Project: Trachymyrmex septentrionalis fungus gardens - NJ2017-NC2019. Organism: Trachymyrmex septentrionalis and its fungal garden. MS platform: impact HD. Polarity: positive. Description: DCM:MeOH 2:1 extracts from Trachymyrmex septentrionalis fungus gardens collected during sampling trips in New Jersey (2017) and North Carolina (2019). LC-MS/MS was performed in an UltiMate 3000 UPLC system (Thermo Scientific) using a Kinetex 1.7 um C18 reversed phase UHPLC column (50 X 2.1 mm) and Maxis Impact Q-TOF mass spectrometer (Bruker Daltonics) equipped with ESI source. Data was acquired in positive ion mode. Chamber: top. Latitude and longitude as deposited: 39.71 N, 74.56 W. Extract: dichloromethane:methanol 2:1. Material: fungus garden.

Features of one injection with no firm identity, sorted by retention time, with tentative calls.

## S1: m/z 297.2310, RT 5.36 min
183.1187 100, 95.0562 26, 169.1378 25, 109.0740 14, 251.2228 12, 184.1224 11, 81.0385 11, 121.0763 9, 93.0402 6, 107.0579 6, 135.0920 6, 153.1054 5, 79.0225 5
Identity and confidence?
Low-mass fragments fit 135.0920 C8H11N2+, 121.0763 C7H9N2+.

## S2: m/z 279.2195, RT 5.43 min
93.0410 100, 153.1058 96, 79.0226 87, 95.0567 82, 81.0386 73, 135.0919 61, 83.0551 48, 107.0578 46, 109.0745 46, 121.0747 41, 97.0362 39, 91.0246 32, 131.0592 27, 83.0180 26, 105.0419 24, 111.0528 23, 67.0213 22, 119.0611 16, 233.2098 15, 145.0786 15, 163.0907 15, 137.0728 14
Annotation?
Low-mass fragments fit 135.0919 C8H11N2+.

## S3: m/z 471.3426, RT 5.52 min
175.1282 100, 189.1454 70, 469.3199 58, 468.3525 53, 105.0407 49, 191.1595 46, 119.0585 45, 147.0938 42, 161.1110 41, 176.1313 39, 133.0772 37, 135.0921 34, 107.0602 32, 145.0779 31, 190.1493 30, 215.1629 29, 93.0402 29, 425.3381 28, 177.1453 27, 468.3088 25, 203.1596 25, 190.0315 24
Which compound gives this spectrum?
Low-mass fragments fit 135.0921 C8H11N2+, 107.0602 C6H7N2+.

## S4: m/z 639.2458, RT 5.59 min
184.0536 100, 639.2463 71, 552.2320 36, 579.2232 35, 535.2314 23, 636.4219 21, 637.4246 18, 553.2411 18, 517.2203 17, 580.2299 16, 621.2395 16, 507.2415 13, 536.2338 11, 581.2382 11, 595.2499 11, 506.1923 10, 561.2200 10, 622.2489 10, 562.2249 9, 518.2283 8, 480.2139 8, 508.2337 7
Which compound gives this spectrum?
Losses from the precursor: C2H4O2 to 579.2232. Fragment formulas: 581.2382 C33H33N4O6+, 579.2232 C33H31N4O6+, 506.1923 C27H28N3O7+. Likely formula C35H34N4O8 ([M+H]+, ion C35H35N4O8+).

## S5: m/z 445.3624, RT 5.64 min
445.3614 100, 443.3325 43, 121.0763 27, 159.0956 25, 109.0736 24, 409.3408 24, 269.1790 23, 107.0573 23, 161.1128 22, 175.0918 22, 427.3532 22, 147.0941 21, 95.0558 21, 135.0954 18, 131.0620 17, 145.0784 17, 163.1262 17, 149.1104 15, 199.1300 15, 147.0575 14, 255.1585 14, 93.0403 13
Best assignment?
Losses from the precursor: 2 H2O to 409.3408. Low-mass fragments fit 121.0763 C7H9N2+.

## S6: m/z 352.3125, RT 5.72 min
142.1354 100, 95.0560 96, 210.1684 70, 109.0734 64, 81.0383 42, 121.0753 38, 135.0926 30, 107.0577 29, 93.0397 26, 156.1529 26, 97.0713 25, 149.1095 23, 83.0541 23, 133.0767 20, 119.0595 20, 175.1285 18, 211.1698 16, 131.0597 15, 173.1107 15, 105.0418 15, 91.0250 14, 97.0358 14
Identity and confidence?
Unassigned.

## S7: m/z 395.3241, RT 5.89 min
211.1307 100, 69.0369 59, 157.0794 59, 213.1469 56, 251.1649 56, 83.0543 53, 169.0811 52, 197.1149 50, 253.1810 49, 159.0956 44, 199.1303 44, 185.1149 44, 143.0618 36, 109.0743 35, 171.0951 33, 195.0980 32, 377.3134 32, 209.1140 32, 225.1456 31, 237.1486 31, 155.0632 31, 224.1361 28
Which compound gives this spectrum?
Losses from the precursor: H2O to 377.3134.

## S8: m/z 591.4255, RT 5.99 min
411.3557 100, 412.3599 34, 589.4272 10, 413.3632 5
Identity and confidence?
Best ion formula, uncertain: C35H59O7+. This scan alone may not settle the call. Some main peaks are unassigned, so the spectrum may be mixed.

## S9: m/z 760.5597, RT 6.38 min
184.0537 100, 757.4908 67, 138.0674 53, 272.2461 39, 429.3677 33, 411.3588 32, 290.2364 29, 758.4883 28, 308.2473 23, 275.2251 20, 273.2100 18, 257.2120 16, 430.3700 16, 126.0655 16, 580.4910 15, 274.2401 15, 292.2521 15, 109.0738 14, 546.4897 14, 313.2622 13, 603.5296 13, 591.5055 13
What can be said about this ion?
Unknown.

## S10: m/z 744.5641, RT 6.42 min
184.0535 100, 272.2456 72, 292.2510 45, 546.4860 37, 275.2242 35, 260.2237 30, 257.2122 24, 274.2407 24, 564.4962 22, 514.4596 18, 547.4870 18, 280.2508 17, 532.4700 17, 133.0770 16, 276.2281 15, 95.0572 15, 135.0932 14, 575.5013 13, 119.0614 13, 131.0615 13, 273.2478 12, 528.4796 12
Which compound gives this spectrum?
Best ion formula, uncertain: C41H78NO10+.

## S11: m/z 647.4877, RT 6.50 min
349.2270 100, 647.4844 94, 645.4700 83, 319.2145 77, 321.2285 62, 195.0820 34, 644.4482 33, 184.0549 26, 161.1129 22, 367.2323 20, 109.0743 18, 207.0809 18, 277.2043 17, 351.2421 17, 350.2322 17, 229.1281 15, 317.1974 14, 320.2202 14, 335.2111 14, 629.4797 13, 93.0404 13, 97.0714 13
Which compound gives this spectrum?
Unknown.

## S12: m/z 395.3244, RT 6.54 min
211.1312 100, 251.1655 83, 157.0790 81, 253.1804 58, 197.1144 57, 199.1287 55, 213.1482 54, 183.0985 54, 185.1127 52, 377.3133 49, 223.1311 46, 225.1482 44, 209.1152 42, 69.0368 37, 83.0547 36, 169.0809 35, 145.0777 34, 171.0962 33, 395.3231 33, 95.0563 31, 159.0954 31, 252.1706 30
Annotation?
Losses from the precursor: H2O to 377.3133.

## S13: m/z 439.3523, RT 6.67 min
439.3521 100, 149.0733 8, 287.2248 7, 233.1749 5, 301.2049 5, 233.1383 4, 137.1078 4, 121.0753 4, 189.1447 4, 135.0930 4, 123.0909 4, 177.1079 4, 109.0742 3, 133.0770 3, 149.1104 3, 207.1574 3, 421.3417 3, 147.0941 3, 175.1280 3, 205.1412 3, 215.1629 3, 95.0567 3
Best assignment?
Losses from the precursor: H2O to 421.3417.

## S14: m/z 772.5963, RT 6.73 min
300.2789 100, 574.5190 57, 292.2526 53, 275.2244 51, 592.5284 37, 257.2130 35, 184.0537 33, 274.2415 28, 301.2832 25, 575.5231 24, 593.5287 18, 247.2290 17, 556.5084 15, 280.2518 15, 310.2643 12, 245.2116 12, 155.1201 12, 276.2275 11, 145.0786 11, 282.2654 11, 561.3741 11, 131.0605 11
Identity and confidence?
Low-mass fragments fit 131.0605 C8H7N2+.

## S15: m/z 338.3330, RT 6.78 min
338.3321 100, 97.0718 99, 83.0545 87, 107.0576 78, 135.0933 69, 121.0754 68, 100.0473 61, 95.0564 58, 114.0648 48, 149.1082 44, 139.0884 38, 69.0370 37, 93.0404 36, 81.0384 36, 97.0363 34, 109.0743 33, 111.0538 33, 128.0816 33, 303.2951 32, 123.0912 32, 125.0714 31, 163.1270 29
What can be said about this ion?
Losses from the precursor: H2O + NH3 to 303.2951. Low-mass fragments fit 128.0816 C5H10N3O+, 125.0714 C6H9N2O+, 123.0912 C7H11N2+.

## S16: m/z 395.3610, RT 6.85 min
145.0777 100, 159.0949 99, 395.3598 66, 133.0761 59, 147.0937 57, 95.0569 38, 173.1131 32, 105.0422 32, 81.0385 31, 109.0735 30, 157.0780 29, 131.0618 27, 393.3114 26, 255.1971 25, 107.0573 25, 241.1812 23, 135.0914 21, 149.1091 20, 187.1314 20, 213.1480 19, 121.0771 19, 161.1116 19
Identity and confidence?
Low-mass fragments fit 135.0914 C8H11N2+, 133.0761 C8H9N2+.

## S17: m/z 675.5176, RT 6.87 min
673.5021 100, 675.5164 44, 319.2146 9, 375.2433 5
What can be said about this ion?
Best ion formula, uncertain: C39H72NaO7+.

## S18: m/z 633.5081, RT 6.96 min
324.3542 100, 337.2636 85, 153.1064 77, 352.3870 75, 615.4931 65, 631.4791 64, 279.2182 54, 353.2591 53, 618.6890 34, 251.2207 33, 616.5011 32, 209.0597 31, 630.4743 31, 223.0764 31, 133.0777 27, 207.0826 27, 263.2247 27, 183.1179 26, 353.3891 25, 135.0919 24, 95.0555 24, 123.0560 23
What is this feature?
Low-mass fragments fit 135.0919 C8H11N2+.

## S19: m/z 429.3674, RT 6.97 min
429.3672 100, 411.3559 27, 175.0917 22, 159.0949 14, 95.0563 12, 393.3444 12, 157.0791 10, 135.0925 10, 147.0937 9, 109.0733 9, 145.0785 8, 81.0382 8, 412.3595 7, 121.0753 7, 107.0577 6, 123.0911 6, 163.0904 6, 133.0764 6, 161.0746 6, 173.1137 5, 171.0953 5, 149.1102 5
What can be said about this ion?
Losses from the precursor: H2O to 411.3559, 2 H2O to 393.3444. Low-mass fragments fit 133.0764 C8H9N2+.

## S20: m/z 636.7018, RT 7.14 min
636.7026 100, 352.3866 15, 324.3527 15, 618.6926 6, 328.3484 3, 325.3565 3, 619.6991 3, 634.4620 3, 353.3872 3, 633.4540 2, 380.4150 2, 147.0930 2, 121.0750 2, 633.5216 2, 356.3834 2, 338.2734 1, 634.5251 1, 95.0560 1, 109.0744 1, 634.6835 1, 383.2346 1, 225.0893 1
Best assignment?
No confident match or formula.

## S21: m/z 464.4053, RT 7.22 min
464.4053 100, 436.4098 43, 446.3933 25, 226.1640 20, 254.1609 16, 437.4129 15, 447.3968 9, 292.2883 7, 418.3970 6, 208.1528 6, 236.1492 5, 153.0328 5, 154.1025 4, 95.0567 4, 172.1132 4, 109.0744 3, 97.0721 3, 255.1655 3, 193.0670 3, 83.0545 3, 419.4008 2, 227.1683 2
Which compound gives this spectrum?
Losses from the precursor: H2O to 446.3933, CO to 436.4098.

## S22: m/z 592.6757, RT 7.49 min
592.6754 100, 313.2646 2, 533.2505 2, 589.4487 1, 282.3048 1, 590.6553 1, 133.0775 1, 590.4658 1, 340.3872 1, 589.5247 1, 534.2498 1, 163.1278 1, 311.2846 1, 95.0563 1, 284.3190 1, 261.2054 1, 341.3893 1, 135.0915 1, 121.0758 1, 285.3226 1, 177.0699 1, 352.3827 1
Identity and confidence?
Low-mass fragments fit 135.0915 C8H11N2+, 121.0758 C7H9N2+.
